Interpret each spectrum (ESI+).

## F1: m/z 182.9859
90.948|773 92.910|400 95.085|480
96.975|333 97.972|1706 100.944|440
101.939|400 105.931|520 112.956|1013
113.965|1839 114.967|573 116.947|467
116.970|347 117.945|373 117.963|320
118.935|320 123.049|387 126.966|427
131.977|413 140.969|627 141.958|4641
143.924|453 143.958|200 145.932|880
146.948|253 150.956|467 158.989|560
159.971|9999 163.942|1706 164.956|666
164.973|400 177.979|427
Reads as inorganic or metal-containing ion. (p = 0.80). RT 0.7 min.

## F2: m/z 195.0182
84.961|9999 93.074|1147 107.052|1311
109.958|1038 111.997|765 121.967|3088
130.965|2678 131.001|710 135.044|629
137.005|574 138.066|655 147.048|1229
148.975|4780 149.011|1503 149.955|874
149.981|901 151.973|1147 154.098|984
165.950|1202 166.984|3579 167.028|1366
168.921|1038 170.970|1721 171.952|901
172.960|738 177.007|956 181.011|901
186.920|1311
Reads as inorganic or metal-containing ion. (p = 0.65). RT 0.7 min.

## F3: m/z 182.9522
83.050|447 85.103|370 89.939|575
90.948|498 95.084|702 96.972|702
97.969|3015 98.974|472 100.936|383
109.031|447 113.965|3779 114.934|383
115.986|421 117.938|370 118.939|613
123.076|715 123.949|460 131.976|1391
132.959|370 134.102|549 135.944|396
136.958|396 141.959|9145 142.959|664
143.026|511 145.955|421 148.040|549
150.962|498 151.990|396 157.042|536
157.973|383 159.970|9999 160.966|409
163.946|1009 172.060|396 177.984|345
Reads as inorganic or metal-containing ion. (p = 0.80). RT 0.8 min.

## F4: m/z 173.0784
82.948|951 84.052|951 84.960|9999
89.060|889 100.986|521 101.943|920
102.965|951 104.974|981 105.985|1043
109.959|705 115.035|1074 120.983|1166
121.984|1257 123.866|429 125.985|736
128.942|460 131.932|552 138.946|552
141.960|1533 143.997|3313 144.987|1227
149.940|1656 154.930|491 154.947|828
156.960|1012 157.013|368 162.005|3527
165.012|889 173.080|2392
Reads as inorganic or metal-containing ion. A better scan would help confirm this. (p = 0.76). RT 0.8 min.

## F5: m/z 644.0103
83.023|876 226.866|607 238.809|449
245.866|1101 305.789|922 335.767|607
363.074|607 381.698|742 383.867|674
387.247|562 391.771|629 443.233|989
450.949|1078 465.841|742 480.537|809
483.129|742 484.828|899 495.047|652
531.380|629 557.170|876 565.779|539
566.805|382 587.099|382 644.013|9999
Reads as inorganic or metal-containing ion. (p = 0.65). RT 0.8 min.

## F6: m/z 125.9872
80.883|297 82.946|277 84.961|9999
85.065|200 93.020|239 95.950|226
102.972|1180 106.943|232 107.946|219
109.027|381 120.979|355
Probably not a sample metabolite as such: calcium adduct ion, CaC3H4NO2+. (p = 0.65). RT 0.9 min.

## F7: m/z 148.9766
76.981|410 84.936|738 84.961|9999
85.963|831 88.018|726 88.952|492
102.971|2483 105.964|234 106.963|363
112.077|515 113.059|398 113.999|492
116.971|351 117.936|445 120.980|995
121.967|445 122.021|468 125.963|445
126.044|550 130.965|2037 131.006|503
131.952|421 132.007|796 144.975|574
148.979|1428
Reads as inorganic or metal-containing ion. (p = 0.80). RT 1.0 min.

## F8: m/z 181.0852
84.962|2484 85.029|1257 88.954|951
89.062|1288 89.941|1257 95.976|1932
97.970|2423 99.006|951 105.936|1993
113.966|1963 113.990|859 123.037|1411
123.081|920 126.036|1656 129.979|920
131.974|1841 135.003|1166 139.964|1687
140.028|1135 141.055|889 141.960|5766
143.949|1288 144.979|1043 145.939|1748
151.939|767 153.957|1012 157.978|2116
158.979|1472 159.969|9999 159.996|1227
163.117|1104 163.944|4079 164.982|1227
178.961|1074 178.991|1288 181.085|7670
Ion formula probably C10H13O3+. This spectrum alone may not be enough to confirm it. Some main peaks are unassigned, so the spectrum may be mixed. RT 1.0 min.

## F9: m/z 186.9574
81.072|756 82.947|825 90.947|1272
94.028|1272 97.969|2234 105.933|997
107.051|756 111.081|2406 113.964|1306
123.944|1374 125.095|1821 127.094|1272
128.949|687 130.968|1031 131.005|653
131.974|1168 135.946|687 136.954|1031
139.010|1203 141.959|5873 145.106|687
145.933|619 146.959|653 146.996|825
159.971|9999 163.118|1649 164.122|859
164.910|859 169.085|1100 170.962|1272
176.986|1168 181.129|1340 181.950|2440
Reads as inorganic or metal-containing ion. (p = 0.65). RT 1.1 min.

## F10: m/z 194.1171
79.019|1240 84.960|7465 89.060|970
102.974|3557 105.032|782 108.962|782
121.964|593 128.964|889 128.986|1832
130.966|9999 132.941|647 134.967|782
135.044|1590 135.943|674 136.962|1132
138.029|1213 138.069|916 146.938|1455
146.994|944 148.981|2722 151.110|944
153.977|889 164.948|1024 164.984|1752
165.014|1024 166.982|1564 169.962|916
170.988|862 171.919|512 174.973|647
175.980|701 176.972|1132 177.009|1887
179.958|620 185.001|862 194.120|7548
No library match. No confident formula. Losses from the precursor: C3H9N to 135.044. RT 1.1 min.

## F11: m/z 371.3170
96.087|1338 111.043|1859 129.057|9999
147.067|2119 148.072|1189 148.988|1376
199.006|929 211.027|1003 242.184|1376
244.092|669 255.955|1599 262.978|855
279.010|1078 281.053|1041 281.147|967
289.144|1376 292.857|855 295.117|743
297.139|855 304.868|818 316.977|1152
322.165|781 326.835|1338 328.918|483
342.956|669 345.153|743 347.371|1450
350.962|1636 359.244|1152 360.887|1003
Ion formula probably C22H43O4+. A better scan would help confirm this. Some main peaks are unassigned, so the spectrum may be mixed. RT 1.1 min.

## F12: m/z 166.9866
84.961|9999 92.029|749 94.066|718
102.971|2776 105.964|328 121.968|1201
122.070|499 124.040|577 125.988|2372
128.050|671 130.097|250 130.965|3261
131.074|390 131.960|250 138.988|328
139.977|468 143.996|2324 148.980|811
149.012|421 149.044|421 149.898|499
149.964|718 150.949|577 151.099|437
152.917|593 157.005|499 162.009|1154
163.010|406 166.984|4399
Reads as inorganic or metal-containing ion. (p = 0.80). RT 1.1 min.

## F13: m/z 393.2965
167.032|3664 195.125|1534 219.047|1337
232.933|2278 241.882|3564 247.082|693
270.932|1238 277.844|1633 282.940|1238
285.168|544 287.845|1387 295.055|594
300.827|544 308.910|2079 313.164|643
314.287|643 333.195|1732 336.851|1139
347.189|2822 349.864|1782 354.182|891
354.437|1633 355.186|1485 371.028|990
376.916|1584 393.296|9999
Ion formula probably C22H42NaO4+. This ion alone may not settle the call. Some main peaks are unassigned, so the spectrum may be mixed. RT 1.1 min.

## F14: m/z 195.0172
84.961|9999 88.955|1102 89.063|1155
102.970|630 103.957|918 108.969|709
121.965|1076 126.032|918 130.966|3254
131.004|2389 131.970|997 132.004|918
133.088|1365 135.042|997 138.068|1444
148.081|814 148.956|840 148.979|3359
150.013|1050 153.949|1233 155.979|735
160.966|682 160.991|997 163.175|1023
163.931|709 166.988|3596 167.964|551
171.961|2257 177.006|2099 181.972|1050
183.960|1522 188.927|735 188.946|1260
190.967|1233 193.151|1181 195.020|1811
Reads as inorganic or metal-containing ion. (p = 0.65). RT 1.2 min.

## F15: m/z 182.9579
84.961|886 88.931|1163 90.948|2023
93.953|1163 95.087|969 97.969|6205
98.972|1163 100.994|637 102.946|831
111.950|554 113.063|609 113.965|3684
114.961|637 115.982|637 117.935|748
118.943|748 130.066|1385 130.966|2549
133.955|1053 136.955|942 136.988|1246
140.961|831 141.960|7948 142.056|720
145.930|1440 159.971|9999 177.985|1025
Reads as inorganic or metal-containing ion. (p = 0.80). RT 1.2 min.

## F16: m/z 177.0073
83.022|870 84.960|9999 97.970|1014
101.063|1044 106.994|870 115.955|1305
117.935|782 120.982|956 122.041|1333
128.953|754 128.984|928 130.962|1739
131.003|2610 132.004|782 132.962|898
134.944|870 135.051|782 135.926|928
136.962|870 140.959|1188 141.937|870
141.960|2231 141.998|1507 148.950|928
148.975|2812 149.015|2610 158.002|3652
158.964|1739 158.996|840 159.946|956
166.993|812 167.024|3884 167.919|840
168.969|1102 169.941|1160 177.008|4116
Reads as inorganic or metal-containing ion. (p = 0.65). RT 1.3 min.

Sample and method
Acquired on: maXis 4G
Run type: blank
Dataset: Nobel twin study blood plasma
Tags: blood, serum, twins, NAFLD, Cirrhosis
